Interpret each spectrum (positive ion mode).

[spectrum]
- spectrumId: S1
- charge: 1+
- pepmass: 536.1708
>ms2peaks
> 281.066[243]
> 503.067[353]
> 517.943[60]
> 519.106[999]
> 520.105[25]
Reads as siloxane background ion. This scan alone may not settle the call. Confidence 0.93. Eluted at 127 s.

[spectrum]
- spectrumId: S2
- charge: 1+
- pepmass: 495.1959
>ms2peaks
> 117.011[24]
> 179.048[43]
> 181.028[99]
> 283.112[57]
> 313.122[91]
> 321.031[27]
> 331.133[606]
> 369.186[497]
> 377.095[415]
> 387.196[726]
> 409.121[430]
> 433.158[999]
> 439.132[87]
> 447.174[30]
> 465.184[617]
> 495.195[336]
Mass differences fit CH2O to 465.184. Tentative formulas, best first: C21H37O9P2+ 0.59. Top candidate: [M+H]+ of C21H36O9P2. Under C21H37O9P2+: fragment formulas: 465.184 C20H35O8P2+, 439.132 C17H29O9P2+, 433.158 C19H31O7P2+, 409.121 C16H27O8P2+, 387.196 C19H32O6P+, 377.095 C15H23O7P2+, 369.186 C19H30O5P+, 331.133 C15H24O6P+, 313.122 C15H22O5P+, 283.112 C14H20O4P+, 181.028 C5H10O5P+, 179.048 C6H12O4P+. Eluted at 129 s.

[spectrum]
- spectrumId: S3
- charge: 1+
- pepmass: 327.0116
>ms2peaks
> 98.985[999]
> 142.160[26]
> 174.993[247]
Ion formula probably C9H19Cl3O4P+. Likely class: Organic phosphoric acids and derivatives. Confidence 0.88. Eluted at 132 s.
Ranked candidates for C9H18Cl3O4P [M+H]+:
  Tris(1-chloro-2-propyl)phosphate, CC(CCl)OP(=O)(OC(C)CCl)OC(C)CCl: 30%
  Tris(2-chloropropyl) phosphate, CC(Cl)COP(=O)(OCC(C)Cl)OCC(C)Cl: 4%
  none of these: 66%

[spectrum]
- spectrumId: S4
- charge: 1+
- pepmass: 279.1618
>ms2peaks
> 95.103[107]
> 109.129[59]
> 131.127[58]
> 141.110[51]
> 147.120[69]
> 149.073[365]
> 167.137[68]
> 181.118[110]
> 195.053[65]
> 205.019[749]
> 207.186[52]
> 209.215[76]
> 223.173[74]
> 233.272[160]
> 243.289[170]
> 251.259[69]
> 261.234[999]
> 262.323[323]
Ion formula C16H23O4+; adduct and structure open. This scan alone may not settle the call. Much of the strong signal is not assigned to this ion. Eluted at 145 s.

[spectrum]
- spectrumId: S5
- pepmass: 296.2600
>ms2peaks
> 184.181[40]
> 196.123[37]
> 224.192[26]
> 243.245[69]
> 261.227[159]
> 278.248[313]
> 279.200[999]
Ion formula probably C18H34NO2+. This scan alone may not settle the call. Much of the strong signal is not assigned to this ion. Eluted at 153 s.

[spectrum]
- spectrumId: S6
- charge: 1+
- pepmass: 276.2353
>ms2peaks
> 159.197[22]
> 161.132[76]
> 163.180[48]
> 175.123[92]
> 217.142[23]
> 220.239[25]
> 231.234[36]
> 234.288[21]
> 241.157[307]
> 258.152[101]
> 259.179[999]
Ion formula C18H30NO+; adduct and structure open. This scan alone may not settle the call. Much of the strong signal is not assigned to this ion. Eluted at 166 s.

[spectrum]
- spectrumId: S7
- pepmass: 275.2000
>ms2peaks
> 109.102[20] "C8H13+ (loss of C10H14O2)"
> 127.113[32] "C8H15O+ (loss of C10H12O)"
> 128.954[21]
> 131.086[31] "C10H11+ (loss of C8H16O2)"
> 145.102[25] "C11H13+ (loss of C7H14O2)"
> 147.021[20]
> 147.118[22] "C11H15+ (loss of C7H12O2)"
> 149.097[38] "C10H13O+ (loss of C8H14O)"
> 163.113[34] "C11H15O+ (loss of C7H12O)"
> 177.129[36] "C12H17O+ (loss of C6H10O)"
> 179.144[236] "C12H19O+ (loss of C6H8O)"
> 229.196[22] "C17H25+ (loss of CH2O2)"
> 231.176[60] "C16H23O+ (loss of C2H4O)"
> 244.999[42]
> 247.208[218] "C17H27O+ (loss of CO)"
> 257.155[40]
> 257.192[75] "C18H25O+ (loss of H2O)"
> 275.203[999] "C18H27O2+ (precursor)"
Ion formula probably C18H27O2+. Confidence 0.80. Eluted at 189 s.

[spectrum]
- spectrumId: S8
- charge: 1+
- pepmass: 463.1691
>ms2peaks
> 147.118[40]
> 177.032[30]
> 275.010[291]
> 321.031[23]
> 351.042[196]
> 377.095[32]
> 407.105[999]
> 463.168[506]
Mass differences fit C4H8 to 407.105. Tentative formulas, best first: C20H33O8P2+ 0.28. Eluted at 192 s.

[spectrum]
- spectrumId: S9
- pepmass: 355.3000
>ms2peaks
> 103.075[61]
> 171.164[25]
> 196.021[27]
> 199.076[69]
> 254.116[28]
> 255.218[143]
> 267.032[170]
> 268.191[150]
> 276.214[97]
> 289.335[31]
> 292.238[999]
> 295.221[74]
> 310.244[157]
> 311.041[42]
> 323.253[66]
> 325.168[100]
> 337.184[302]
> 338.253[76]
Reads as siloxane background ion. This scan alone may not settle the call. Confidence 0.93. Eluted at 198 s.

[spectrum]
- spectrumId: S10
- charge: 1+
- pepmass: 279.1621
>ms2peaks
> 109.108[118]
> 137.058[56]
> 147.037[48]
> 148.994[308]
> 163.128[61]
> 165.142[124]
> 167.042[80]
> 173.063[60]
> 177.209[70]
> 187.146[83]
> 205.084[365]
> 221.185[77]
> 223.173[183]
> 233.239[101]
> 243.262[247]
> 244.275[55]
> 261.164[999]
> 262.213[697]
Ion formula probably C16H23O4+. This scan alone may not settle the call. Much of the strong signal is not assigned to this ion. Eluted at 204 s.

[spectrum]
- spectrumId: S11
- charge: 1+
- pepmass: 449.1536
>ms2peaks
> 109.077[95]
> 119.051[37]
> 131.969[37]
> 181.022[40]
> 231.070[43]
> 260.994[121] "C5H11O8P2+ (loss of C14H20)"
> 334.772[41]
> 337.026[484] "C11H15O8P2+ (loss of C8H16)"
> 340.006[34]
> 373.098[39]
> 382.005[36]
> 393.089[999] "C15H23O8P2+ (loss of C4H8)"
> 449.152[227] "C19H31O8P2+ (precursor)"
Ion formula probably C19H31O8P2+. This scan alone may not settle the call. Confidence 0.68. Eluted at 221 s.
Ranked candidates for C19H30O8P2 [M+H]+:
  CC(C)(C)c1ccc(OP2(=O)OCC3(COP(=O)(O)OC3)CO2)c(C(C)(C)C)c1: 32%
  none of these: 68%

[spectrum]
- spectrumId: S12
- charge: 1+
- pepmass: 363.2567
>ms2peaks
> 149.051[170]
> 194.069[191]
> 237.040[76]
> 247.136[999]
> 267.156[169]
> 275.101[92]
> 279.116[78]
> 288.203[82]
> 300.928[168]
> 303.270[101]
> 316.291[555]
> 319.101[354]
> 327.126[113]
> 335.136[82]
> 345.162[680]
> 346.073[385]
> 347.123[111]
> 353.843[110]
Ion formula probably C22H35O4+. Much of the strong signal is not assigned to this ion. Eluted at 239 s.

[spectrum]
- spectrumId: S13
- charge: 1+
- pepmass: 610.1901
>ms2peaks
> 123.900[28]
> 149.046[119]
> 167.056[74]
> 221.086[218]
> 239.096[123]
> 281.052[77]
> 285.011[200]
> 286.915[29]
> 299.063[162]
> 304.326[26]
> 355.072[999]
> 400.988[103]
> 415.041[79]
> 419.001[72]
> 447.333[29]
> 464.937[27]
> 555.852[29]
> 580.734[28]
Reads as siloxane background ion. Confidence 0.95. Eluted at 239 s.

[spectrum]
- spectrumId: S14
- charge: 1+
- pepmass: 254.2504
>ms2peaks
> 95.086[129] "C7H11+ (loss of C9H21NO)"
> 97.102[336] "C7H13+ (loss of C9H19NO)"
> 109.102[229] "C8H13+ (loss of C8H19NO)"
> 111.118[187] "C8H15+ (loss of C8H17NO)"
> 114.092[315] "C6H12NO+ (loss of C10H20)"
> 121.102[140] "C9H13+ (loss of C7H19NO)"
> 125.097[136] "C8H13O+ (loss of C8H19N)"
> 128.108[185] "C7H14NO+ (loss of C9H18)"
> 135.118[206] "C10H15+ (loss of C6H17NO)"
> 138.993[132]
> 142.124[131] "C8H16NO+ (loss of C8H16)"
> 149.134[204]
> 163.149[214]
> 219.212[472] "C16H27+ (loss of H2O + NH3)"
> 236.082[135]
> 237.068[169]
> 237.223[322] "C16H29O+ (loss of NH3)"
> 254.250[999] "C16H32NO+ (precursor)"
Likely formula C16H31NO ([M+H]+, ion C16H32NO+). Likely class: Fatty Acyls. Confidence 0.87. Eluted at 251 s.

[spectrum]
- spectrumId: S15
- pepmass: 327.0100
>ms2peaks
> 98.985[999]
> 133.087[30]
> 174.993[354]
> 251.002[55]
Ion formula probably C9H19Cl3O4P+. Likely class: Organic phosphoric acids and derivatives. Confidence 0.88. Eluted at 257 s.
Ranked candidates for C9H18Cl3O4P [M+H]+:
  Tris(1-chloro-2-propyl)phosphate, CC(CCl)OP(=O)(OC(C)CCl)OC(C)CCl: 30%
  Tris(2-chloropropyl) phosphate, CC(Cl)COP(=O)(OCC(C)Cl)OCC(C)Cl: 4%
  none of these: 66%

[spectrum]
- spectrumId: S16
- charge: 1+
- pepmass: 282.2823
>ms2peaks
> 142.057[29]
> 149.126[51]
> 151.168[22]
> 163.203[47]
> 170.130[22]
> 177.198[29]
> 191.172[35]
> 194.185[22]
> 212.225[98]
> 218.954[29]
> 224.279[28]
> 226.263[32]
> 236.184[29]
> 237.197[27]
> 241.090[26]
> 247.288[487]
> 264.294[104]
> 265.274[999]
Ion formula C18H36NO+; adduct and structure open. This scan alone may not settle the call. Eluted at 259 s.

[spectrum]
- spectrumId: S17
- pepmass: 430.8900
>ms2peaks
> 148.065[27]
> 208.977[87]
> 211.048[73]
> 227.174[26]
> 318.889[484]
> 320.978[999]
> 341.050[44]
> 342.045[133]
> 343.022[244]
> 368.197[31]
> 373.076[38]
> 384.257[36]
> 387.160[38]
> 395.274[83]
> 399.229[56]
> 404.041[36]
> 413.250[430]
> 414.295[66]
Reads as inorganic or metal-containing ion. This scan alone may not settle the call. Confidence 0.74. Eluted at 263 s.

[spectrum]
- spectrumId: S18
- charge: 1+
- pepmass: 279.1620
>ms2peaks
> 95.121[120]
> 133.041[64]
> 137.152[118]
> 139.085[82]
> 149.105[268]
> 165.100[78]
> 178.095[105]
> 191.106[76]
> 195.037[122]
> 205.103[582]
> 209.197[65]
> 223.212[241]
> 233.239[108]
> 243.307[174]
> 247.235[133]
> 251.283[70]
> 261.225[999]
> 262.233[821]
Ion formula C16H23O4+; adduct and structure open. This scan alone may not settle the call. Much of the strong signal is not assigned to this ion. Eluted at 266 s.

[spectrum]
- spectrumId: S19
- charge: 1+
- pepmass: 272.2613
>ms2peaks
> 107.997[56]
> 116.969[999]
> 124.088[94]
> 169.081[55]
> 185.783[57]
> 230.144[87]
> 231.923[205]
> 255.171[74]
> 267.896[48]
Ion formula probably C16H34NO2+. Eluted at 268 s.

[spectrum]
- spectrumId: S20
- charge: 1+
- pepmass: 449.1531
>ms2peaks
> 260.994[136] "C5H11O8P2+ (loss of C14H20)"
> 337.026[485] "C11H15O8P2+ (loss of C8H16)"
> 393.089[999] "C15H23O8P2+ (loss of C4H8)"
> 449.152[225] "C19H31O8P2+ (precursor)"
Ion formula probably C19H31O8P2+. This scan alone may not settle the call. Confidence 0.67. Eluted at 282 s.
Ranked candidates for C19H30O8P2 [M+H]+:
  CC(C)(C)c1ccc(OP2(=O)OCC3(COP(=O)(O)OC3)CO2)c(C(C)(C)C)c1: 32%
  none of these: 68%

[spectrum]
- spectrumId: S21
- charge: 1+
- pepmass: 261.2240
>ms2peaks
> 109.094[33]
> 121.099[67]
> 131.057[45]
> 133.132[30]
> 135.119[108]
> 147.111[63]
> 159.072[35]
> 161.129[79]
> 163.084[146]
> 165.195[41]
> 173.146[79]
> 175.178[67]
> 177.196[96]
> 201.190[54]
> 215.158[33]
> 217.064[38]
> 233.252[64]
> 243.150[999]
Unknown. Eluted at 285 s.

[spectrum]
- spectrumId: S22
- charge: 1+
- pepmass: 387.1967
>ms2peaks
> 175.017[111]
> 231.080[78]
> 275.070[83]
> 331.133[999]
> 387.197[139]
Mass differences fit C4H8 to 331.133. Tentative formulas, best first: C19H32O6P+ 0.50. Under C19H32O6P+: peaks explained: 331.133 C15H24O6P+, 275.070 C11H16O6P+, 231.080 C10H16O4P+, 175.017 C6H8O4P+. Eluted at 299 s.

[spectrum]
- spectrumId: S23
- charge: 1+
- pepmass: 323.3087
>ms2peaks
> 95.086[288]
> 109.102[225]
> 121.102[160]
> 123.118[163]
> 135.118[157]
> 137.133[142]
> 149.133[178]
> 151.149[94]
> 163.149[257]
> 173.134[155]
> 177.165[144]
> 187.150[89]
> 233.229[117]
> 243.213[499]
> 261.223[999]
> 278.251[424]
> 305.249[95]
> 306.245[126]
Mass differences fit C2H7N to 278.251. Fragments with one fitting formula: 163.149 C12H19+, 123.118 C9H15+, 121.102 C9H13+, 109.102 C8H13+, 95.086 C7H11+. Tentative formulas, best first: C20H39N2O+ 0.26. Eluted at 303 s.

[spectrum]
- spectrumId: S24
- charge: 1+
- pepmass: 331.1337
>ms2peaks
> 101.061[67] "C5H9O2+"
> 175.017[566] "C6H8O4P+ (loss of C9H16O2)"
> 181.028[17]
> 227.049[52] "C10H12O4P+ (loss of C5H12O2)"
> 231.080[204] "C10H16O4P+ (loss of C5H8O2)"
> 275.071[175] "C11H16O6P+ (loss of C4H8)"
> 331.134[999] "C15H24O6P+ (precursor)"
Ion formula probably C15H24O6P+. Confidence 0.50. Eluted at 308 s.
Ranked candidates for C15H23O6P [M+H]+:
  CCCCOP(=O)(OCC1(CO)COC1)Oc1ccccc1 (in silico): 15%
  none of these: 85%

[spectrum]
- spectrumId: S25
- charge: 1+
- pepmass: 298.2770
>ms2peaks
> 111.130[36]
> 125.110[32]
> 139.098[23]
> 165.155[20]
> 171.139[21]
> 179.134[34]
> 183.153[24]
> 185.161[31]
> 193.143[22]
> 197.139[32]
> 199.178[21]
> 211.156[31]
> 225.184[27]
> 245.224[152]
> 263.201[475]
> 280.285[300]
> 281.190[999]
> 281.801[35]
Ion formula probably C18H36NO2+. Much of the strong signal is not assigned to this ion. Eluted at 313 s.

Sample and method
Organism or sample type: Mus musculus
Acquired on: LTQ Orbitrap Velos
Preparation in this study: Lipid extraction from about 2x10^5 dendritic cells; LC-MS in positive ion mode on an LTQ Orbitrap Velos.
Method: lipidomics, positive mode, LTQ Orbitrap Velos
Material: dendritic cells
Time: 12 h
Treatment: mock inoculum
Title: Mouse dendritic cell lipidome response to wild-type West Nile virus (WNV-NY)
Keywords: omics, proteomics, West Nile virus
